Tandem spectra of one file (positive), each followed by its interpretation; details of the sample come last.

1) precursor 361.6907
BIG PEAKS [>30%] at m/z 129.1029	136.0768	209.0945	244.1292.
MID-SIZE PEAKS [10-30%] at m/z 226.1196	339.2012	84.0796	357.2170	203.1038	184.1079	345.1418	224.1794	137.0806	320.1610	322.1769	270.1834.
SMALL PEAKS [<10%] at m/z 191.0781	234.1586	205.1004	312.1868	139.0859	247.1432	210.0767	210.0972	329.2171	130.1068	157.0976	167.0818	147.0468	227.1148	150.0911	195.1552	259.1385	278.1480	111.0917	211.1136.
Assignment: Fragments with one fitting formula: 84.0796 C5H10N+. Possible markers: 84.0796 (lysine or pipecolate immonium). Retention 145 s.

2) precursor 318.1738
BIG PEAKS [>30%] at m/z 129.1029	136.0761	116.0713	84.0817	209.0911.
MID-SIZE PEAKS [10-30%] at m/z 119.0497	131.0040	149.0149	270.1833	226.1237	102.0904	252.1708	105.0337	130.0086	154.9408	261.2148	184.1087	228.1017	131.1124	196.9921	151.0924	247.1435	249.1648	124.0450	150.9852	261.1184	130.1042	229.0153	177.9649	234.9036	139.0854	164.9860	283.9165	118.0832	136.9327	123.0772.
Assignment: Fragments with one fitting formula: 116.0713 C5H10NO2+, 84.0817 C5H10N+. Possible markers: 84.0817 (lysine or pipecolate immonium). Retention 162 s.

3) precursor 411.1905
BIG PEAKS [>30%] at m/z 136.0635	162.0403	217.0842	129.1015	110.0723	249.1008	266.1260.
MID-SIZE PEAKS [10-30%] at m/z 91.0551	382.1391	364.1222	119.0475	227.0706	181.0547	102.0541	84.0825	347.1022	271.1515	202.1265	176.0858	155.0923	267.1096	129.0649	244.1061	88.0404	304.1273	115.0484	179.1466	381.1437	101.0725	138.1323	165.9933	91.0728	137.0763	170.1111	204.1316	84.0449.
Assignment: Fragments with one fitting formula: 102.0541 C4H8NO2+, 101.0725 C4H9N2O+, 91.0551 C7H7+, 88.0404 C3H6NO2+, 84.0825 C5H10N+, 84.0449 C4H6NO+. Possible markers: 91.0551 (benzyl or tropylium), 84.0825 (lysine or pipecolate immonium). Retention 153 s.

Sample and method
Species: Homo sapiens
Instrument: maXis
Material: breast milk
Method: RPLC positive mode, maXis impact HD
Project: human breast milk metabolomics (positive mode)
